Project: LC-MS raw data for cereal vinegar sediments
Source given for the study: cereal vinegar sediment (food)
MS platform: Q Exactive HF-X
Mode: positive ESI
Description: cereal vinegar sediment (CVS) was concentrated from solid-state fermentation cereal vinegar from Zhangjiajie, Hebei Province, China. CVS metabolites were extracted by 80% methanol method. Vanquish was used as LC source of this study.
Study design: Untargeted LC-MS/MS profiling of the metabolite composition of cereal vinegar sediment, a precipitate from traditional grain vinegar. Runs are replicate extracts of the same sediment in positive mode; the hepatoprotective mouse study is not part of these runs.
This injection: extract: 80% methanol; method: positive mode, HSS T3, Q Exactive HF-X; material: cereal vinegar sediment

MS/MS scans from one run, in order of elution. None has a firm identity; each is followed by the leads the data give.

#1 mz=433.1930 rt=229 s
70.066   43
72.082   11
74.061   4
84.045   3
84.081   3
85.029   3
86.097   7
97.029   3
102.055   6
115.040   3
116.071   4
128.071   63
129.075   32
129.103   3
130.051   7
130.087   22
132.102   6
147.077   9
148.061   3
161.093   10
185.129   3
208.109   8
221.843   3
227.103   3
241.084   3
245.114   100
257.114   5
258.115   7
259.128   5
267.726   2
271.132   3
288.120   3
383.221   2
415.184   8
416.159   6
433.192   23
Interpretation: Candidate ion formulas, none certain: C17H29N4O9+ (score 0.60, explains 86%). If right, neutral C17H28N4O9, [M+H]+. Under C17H29N4O9+: main product ions: 415.184 C17H27N4O8+, 258.115 C15H16NO3+, 257.114 C11H17N2O5+, 245.114 C10H17N2O5+, 208.109 C10H14N3O2+, 161.093 C6H13N2O3+, 147.077 C5H11N2O3+, 132.102 C6H14NO2+, 130.087 C6H12NO2+, 130.051 C5H8NO3+, 128.071 C6H10NO2+, 102.055 C4H8NO2+, 86.097 C5H12N+, 72.082 C4H10N+, 70.066 C4H8N+.

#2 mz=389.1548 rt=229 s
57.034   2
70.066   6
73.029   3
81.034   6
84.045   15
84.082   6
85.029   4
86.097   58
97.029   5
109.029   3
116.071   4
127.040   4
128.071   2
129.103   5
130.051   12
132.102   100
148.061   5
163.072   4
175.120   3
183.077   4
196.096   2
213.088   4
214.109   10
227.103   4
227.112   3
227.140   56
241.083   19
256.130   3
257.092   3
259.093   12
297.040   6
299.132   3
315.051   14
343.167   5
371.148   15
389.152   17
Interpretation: Tentative composition C16H25N2O9+.
Assigned peaks: 371.148 C16H23N2O8+ (H2O lost); 259.093 C10H15N2O6+ (C6H10O3 lost); 241.083 C10H13N2O5+ (C6H12O4 lost); 227.140 C11H19N2O3+ (C5H6O6 lost); 214.109 C10H16NO4+ (C6H9NO5 lost); 183.077 C8H11N2O3+; 148.061 C5H10NO4+; 132.102 C6H14NO2+; 130.051 C5H8NO3+; 129.103 C6H13N2O+; 97.029 C5H5O2+; 86.097 C5H12N+; 84.082 C5H10N+; 84.045 C4H6NO+; 81.034 C5H5O+; 70.066 C4H8N+

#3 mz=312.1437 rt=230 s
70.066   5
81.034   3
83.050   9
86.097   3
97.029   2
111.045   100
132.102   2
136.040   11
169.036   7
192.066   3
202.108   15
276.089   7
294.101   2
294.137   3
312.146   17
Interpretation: Ion C15H22NO6+, likely [M+H]+ of C15H21NO6; structure open.
Assigned peaks: 312.146 C15H22NO6+ (precursor); 202.108 C9H16NO4+ (C6H6O2 lost); 136.040 C7H6NO2+ (C8H16O4 lost); 111.045 C6H7O2+; 83.050 C5H7O+; 70.066 C4H8N+

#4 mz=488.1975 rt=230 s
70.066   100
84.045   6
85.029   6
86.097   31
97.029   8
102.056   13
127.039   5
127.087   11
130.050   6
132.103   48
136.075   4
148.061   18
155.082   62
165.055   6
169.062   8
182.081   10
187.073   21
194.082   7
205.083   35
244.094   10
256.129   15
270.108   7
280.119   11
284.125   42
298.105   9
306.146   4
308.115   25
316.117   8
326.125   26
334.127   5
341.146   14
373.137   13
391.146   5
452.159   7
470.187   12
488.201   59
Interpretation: Tentative composition C19H30N5O10+.
Assigned peaks: 488.201 C19H30N5O10+ (precursor); 373.137 C14H21N4O8+ (C5H9NO2 lost); 306.146 C15H20N3O4+ (C4H10N2O6 lost); 298.105 C12H16N3O6+ (C7H14N2O4 lost); 284.125 C12H18N3O5+; 280.119 C14H18NO5+; 244.094 C9H14N3O5+; 205.083 C7H13N2O5+; 194.082 C10H12NO3+; 187.073 C7H11N2O4+; 182.081 C9H12NO3+; 169.062 C7H9N2O3+; 165.055 C9H9O3+; 155.082 C7H11N2O2+; 148.061 C5H10NO4+; 132.103 C6H14NO2+; 130.050 C5H8NO3+; 127.087 C6H11N2O+; 127.039 C6H7O3+; 102.056 C4H8NO2+; 97.029 C5H5O2+; 86.097 C5H12N+; 85.029 C4H5O2+; 84.045 C4H6NO+; 70.066 C4H8N+

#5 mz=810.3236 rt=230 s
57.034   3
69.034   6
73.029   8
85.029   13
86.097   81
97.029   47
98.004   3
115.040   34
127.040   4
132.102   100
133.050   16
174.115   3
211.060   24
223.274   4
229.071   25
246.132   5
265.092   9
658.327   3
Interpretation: Low-mass fragments fit 132.102 C6H14NO2+, 115.040 C5H7O3+, 97.029 C5H5O2+, 86.097 C5H12N+, 85.029 C4H5O2+, 73.029 C3H5O2+, 69.034 C4H5O+. Possible markers: 86.097 (leucine or isoleucine immonium).

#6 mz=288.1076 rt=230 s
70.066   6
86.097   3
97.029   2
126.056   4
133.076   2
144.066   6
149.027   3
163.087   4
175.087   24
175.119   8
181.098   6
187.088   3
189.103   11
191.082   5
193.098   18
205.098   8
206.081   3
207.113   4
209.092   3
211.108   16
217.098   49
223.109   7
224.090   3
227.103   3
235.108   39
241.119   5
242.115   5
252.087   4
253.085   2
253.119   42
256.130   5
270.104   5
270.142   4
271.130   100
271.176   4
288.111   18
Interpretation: Low-mass fragments fit 144.066 C6H10NO3+, 70.066 C4H8N+.

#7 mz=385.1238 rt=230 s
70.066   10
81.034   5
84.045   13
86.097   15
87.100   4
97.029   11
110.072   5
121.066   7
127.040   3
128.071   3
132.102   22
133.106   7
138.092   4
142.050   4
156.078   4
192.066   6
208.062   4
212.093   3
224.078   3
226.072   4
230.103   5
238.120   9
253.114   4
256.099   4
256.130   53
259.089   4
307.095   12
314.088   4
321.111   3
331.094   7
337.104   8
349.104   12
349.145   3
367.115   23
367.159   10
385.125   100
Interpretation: Tentative composition C16H21N2O9+.
Assigned peaks: 385.125 C16H21N2O9+ (precursor); 367.115 C16H19N2O8+ (H2O lost); 349.104 C16H17N2O7+ (2 H2O lost); 337.104 C15H17N2O7+ (CH4O2 lost); 331.094 C16H15N2O6+ (3 H2O lost); 321.111 C15H17N2O6+ (CH2O2 + H2O lost); 314.088 C13H16NO8+ (C3H5NO lost); 238.120 C13H18O4+•; 230.103 C10H16NO5+ (C6H5NO4 lost); 226.072 C10H12NO5+ (C6H9NO4 lost); 224.078 C7H14NO7+ (C9H7NO2 lost); 212.093 C10H14NO4+ (C6H7NO5 lost); 208.062 C10H10NO4+ (C6H11NO5 lost); 192.066 C10H10NO3+ (C6H11NO6 lost); 142.050 C6H8NO3+; 138.092 C8H12NO+; 132.102 C6H14NO2+; 128.071 C6H10NO2+; 127.040 C6H7O3+; 121.066 C8H9O+; 97.029 C5H5O2+; 86.097 C5H12N+; 84.045 C4H6NO+; 81.034 C5H5O+; 70.066 C4H8N+

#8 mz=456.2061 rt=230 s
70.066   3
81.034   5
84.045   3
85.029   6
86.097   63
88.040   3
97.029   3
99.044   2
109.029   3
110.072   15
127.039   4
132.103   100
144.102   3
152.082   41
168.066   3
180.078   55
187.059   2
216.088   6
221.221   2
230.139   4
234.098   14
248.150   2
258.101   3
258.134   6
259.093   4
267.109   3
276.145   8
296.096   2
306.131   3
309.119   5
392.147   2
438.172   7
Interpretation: Ion C18H34NO12+, likely [M+H]+ of C18H33NO12; structure open.
Assigned peaks: 309.119 C12H21O9+ (C6H13NO3 lost); 276.145 C12H22NO6+ (C6H12O6 lost); 258.134 C12H20NO5+ (C6H14O7 lost); 234.098 C9H16NO6+; 216.088 C9H14NO5+; 132.103 C6H14NO2+; 127.039 C6H7O3+; 86.097 C5H12N+; 85.029 C4H5O2+; 81.034 C5H5O+

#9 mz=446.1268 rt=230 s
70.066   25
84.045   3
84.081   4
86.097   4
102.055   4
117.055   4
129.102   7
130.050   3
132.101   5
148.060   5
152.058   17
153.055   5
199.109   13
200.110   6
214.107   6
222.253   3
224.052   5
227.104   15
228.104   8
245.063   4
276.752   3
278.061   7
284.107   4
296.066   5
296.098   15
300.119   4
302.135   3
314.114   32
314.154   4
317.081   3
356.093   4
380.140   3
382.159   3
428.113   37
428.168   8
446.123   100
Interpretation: Low-mass fragments fit 153.055 C8H9O3+, 117.055 C5H9O3+, 102.055 C4H8NO2+, 86.097 C5H12N+, 84.081 C5H10N+, 84.045 C4H6NO+, 70.066 C4H8N+. Possible markers: 70.066 (proline immonium).

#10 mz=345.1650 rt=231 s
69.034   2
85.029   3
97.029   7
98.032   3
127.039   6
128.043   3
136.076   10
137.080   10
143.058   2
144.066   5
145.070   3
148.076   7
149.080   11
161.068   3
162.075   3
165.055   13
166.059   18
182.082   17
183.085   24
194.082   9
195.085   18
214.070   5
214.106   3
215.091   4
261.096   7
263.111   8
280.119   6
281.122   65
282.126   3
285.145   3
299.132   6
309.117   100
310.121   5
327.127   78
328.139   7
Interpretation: Low-mass fragments fit 144.066 C6H10NO3+, 136.076 C8H10NO+, 127.039 C6H7O3+, 97.029 C5H5O2+.

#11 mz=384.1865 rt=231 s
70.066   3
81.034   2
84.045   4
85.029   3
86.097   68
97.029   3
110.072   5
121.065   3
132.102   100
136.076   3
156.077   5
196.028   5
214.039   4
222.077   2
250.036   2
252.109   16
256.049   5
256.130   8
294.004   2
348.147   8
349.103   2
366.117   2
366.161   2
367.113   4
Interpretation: Tentative composition C15H30NO10+. Another ion of the same compound would help confirm this.
Assigned peaks: 252.109 C9H18NO7+ (C6H12O3 lost); 132.102 C6H14NO2+; 86.097 C5H12N+

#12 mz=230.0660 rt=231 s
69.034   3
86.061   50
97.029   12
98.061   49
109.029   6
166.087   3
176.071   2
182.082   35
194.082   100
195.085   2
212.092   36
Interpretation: Low-mass fragments fit 109.029 C6H5O2+, 98.061 C5H8NO+, 97.029 C5H5O2+, 86.061 C4H8NO+.

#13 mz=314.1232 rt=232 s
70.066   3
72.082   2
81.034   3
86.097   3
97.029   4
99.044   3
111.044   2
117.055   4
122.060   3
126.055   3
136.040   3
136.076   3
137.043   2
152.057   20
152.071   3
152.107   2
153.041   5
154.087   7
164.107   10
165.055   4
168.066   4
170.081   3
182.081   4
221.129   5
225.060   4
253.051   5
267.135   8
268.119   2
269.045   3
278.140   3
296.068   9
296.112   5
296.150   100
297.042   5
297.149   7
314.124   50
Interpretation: Composition C14H20NO7+; not identified further. Another ion of the same compound would help confirm this. Much of the strong signal is not assigned to this ion.

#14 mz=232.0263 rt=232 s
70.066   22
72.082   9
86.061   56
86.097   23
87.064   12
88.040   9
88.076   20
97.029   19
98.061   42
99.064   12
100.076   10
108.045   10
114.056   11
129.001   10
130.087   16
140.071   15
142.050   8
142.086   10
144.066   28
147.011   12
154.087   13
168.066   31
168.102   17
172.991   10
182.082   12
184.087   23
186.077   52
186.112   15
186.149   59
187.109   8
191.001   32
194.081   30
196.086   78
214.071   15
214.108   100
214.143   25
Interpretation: Low-mass fragments fit 168.066 C8H10NO3+, 144.066 C6H10NO3+, 142.050 C6H8NO3+, 140.071 C7H10NO2+, 114.056 C5H8NO2+, 108.045 C6H6NO+, 98.061 C5H8NO+, 97.029 C5H5O2+, 86.061 C4H8NO+, 70.066 C4H8N+. Possible markers: 70.066 (proline immonium).

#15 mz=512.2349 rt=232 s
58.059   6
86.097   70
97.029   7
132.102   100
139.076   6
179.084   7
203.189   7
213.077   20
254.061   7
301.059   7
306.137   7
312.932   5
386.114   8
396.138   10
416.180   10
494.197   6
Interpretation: Low-mass fragments fit 132.102 C6H14NO2+, 97.029 C5H5O2+, 86.097 C5H12N+. Possible markers: 86.097 (leucine or isoleucine immonium).

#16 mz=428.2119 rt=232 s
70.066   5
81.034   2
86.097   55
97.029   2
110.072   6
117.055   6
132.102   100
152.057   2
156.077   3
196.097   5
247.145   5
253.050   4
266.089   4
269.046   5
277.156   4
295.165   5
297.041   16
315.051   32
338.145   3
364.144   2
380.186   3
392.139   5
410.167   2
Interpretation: Low-mass fragments fit 132.102 C6H14NO2+, 117.055 C5H9O3+, 110.072 C5H8N3+, 86.097 C5H12N+, 70.066 C4H8N+. Possible markers: 86.097 (leucine or isoleucine immonium).
